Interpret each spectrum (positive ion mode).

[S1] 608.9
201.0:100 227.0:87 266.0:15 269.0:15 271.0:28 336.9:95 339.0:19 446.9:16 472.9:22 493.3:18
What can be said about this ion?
Reads as inorganic or metal-containing ion. RT 738 s.

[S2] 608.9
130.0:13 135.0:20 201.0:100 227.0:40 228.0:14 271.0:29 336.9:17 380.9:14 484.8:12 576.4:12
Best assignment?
Reads as inorganic or metal-containing ion. RT 771 s.

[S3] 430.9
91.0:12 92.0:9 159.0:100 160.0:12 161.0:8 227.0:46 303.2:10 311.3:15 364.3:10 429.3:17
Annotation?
Reads as inorganic or metal-containing ion. RT 721 s.

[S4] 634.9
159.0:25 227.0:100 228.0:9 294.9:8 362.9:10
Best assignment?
Reads as inorganic or metal-containing ion. RT 765 s.

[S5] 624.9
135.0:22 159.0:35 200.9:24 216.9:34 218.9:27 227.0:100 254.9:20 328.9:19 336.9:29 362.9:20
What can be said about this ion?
Reads as inorganic or metal-containing ion. RT 781 s.

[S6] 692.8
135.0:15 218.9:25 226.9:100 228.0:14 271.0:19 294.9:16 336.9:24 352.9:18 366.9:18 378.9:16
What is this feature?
Reads as inorganic or metal-containing ion. RT 753 s.

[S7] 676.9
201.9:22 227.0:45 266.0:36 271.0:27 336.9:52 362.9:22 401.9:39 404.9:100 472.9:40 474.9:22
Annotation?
Reads as inorganic or metal-containing ion. RT 750 s.

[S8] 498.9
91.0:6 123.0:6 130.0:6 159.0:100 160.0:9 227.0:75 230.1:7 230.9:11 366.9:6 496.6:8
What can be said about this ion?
Reads as inorganic or metal-containing ion. RT 729 s.

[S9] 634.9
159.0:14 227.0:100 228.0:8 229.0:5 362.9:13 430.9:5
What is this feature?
Reads as inorganic or metal-containing ion. RT 731 s.

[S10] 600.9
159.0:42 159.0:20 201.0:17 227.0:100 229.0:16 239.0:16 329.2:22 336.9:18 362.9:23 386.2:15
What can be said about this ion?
Reads as inorganic or metal-containing ion. RT 774 s.

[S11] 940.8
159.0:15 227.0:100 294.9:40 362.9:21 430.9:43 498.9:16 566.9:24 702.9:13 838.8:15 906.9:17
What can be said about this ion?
Tentative composition C60H110NO6+. RT 785 s.

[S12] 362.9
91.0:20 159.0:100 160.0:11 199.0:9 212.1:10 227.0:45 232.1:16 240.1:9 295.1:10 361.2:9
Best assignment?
Reads as inorganic or metal-containing ion. A better scan would help confirm this. RT 790 s.

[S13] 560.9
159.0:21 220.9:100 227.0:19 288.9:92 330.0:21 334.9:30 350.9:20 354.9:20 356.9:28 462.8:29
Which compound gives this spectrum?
Reads as inorganic or metal-containing ion. RT 794 s.

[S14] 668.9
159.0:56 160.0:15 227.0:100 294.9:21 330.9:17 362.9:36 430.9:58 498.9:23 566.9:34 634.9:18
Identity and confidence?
Reads as inorganic or metal-containing ion. RT 791 s.

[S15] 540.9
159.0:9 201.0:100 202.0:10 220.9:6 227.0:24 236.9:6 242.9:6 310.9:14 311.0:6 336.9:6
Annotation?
Reads as inorganic or metal-containing ion. RT 791 s.

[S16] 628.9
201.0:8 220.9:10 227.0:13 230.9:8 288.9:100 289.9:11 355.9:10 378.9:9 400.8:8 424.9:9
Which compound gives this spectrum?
Reads as inorganic or metal-containing ion. RT 794 s.

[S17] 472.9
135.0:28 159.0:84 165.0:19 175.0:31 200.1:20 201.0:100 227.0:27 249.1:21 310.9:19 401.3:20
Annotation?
Reads as inorganic or metal-containing ion. RT 791 s.

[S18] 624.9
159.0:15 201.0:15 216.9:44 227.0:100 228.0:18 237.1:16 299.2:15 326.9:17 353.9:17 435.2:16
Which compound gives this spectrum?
Reads as inorganic or metal-containing ion. RT 744 s.

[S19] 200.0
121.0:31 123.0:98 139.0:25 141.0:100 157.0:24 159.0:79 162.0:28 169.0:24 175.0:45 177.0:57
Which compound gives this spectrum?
Reads as inorganic or metal-containing ion. RT 841 s.

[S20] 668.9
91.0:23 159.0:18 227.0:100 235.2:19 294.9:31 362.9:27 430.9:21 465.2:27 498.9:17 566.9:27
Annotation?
Reads as inorganic or metal-containing ion. RT 763 s.

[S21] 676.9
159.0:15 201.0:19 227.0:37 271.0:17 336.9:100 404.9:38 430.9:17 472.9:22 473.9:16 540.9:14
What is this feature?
Reads as inorganic or metal-containing ion. RT 784 s.

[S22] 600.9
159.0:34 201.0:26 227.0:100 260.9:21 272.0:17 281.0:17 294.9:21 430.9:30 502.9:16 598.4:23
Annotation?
Reads as inorganic or metal-containing ion. RT 742 s.

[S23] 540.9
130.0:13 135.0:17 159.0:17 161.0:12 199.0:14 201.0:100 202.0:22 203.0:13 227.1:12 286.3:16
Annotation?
Reads as inorganic or metal-containing ion. RT 746 s.

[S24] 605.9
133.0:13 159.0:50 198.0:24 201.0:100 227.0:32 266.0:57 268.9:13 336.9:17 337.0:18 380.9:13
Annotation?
Reads as inorganic or metal-containing ion. RT 735 s.

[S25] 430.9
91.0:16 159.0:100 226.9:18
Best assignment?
Reads as inorganic or metal-containing ion. A better scan would help confirm this. RT 788 s.

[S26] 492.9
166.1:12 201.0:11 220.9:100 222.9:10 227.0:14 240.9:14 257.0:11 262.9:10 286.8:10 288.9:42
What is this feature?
Reads as inorganic or metal-containing ion. RT 792 s.

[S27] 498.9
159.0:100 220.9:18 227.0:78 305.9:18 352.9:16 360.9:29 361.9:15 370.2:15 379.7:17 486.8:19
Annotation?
Reads as inorganic or metal-containing ion. RT 794 s.

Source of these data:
Organism: Porites compressa
Instrument: maXis
Method: maXis
Health: bleached
Material: coral
Study: Coral Workshop Data Hawaii Institute of Marine Biology
